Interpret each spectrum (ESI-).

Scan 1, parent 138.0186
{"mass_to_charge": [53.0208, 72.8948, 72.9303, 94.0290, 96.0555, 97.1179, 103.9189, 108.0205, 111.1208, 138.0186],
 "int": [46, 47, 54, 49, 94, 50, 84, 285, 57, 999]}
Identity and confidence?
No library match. No confident formula. Losses from the precursor: CO2 to 94.0290. Small ions: 108.0205 C4H2N3O-. It comes off at 327 s. Energy setting: 35.

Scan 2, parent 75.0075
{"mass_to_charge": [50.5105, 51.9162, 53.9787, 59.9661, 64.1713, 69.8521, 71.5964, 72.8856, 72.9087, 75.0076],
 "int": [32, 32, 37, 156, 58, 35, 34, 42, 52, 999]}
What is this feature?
Likely inorganic or metal-containing ion. Estimated probability 0.65. It comes off at 287 s. Energy setting: 35.

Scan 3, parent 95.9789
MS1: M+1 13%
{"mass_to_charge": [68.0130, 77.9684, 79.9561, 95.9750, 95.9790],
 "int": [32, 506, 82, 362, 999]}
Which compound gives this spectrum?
Likely inorganic or metal-containing ion. Estimated probability 0.80. It comes off at 299 s. Energy setting: 35.

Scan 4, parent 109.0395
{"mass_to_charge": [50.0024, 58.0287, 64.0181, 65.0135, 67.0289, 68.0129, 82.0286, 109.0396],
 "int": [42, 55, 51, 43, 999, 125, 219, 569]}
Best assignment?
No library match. No confident formula. Losses from the precursor: HCN to 82.0286, C2H2O to 67.0289. It comes off at 321 s. Energy setting: 35.

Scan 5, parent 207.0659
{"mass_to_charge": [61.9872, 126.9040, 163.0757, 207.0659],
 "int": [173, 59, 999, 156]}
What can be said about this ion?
Tentative composition C11H11O4-. It comes off at 325 s. Energy setting: 35.

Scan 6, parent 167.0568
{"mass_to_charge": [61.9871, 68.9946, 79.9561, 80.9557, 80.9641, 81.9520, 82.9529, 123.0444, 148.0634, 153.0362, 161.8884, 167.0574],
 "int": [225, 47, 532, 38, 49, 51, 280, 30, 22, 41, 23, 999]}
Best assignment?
Likely inorganic or metal-containing ion. Estimated probability 0.80. The spectrum may be mixed. It comes off at 288 s. Energy setting: 35.

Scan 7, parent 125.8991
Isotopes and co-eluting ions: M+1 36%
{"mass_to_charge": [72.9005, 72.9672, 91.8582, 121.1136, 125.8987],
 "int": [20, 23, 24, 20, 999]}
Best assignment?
Likely inorganic or metal-containing ion. Estimated probability 0.65. It comes off at 313 s. Energy setting: 35.

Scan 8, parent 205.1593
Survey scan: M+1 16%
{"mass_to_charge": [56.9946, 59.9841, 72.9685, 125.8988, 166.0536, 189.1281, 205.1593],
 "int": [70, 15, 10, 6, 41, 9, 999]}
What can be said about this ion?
Tentative composition C14H21O-. A better scan would help confirm this. It comes off at 310 s. Energy setting: 35.

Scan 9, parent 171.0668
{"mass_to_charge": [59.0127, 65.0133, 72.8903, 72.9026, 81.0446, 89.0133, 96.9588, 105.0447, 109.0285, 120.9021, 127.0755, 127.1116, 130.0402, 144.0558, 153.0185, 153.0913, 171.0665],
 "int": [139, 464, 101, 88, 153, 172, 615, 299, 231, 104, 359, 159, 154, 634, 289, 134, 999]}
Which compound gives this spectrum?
Tentative composition C9H7N4-. The call may need more than this one scan. It comes off at 307 s. Energy setting: 35.

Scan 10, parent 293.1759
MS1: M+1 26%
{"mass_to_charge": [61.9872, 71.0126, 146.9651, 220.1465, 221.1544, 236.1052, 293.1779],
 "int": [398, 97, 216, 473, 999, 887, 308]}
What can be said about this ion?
Composition C17H25O4-; not identified further. A better scan would help confirm this. Estimated probability 0.98. It comes off at 330 s. Energy setting: 35.
Annotated peaks: 220.1465 C14H20O2-•; 221.1544 C14H21O2- loss of C3H4O2; 236.1052 C13H16O4-•; 293.1779 C17H25O4- precursor

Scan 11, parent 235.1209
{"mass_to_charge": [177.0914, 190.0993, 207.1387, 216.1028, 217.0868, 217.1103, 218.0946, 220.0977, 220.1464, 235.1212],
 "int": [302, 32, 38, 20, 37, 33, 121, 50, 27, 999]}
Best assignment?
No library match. No confident formula. Losses from the precursor: NH3 to 218.0946, H2O to 217.1103, CH3NO to 190.0993. It comes off at 313 s. Energy setting: 35.

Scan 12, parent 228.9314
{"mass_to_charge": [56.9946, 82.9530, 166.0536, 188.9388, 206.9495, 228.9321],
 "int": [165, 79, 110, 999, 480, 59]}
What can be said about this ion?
Likely inorganic or metal-containing ion. Estimated probability 0.80. It comes off at 289 s. Energy setting: 35.

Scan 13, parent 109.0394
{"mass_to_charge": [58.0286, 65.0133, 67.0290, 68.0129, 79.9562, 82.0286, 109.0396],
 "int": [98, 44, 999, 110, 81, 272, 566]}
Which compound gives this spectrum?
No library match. No confident formula. Losses from the precursor: HCN to 82.0286, C2H2O to 67.0290. It comes off at 299 s. Energy setting: 35.

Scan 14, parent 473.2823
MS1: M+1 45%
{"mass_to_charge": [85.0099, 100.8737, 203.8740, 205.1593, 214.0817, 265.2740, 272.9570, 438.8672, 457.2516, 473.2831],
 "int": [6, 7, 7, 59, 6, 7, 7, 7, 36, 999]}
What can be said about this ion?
Tentative composition C28H42O4P-. Estimated probability 0.52. It comes off at 319 s. Energy setting: 35.
Annotated peaks: 205.1593 C14H21O-; 457.2516 C27H38O4P- loss of CH4; 473.2831 C28H42O4P- precursor
Structure candidates for C28H43O4P [M-H]-, most likely first: CC(C)(C)CC(C)(C)c1ccc(OP(=O)(O)Oc2ccc(C(C)(C)CC(C)(C)C)cc2)cc1 28%; bis(4-octylphenyl) hydrogen phosphate, CCCCCCCCc1ccc(OP(=O)(O)Oc2ccc(CCCCCCCC)cc2)cc1 4%; bis(2,4-ditert-butylphenyl) hydrogen phosphate, CC(C)(C)c1ccc(OP(=O)(O)Oc2ccc(C(C)(C)C)cc2C(C)(C)C)c(C(C)(C)C)c1 3%; bis(2,3-dibutylphenyl) hydrogen phosphate, CCCCc1cccc(OP(=O)(O)Oc2cccc(CCCC)c2CCCC)c1CCCC 3%; not listed 62%

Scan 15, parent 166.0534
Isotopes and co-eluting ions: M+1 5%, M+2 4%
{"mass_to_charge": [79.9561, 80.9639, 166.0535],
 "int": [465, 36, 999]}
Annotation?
Likely inorganic or metal-containing ion. A better scan would help confirm this. Estimated probability 0.78. It comes off at 321 s. Energy setting: 35.

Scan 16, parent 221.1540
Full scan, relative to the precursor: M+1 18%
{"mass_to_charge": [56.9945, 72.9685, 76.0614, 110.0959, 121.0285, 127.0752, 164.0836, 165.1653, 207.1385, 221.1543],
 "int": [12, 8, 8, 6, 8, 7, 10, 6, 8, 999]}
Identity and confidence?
Composition C14H21O2-; not identified further. Possibly formed in the source. It comes off at 312 s. Energy setting: 35.

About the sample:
Mass spectrometer: Q Exactive
This injection: treatment: 13C7,15N-labelled homarine; setting: Puget Sound seawater, 8 m depth, summer; time: 24 hours; method: HILIC negative mode DDA; dose: 90 nM; material: marine particulate matter on filter; latitude and longitude as deposited: 48.15 N, 123.01 W
Dataset: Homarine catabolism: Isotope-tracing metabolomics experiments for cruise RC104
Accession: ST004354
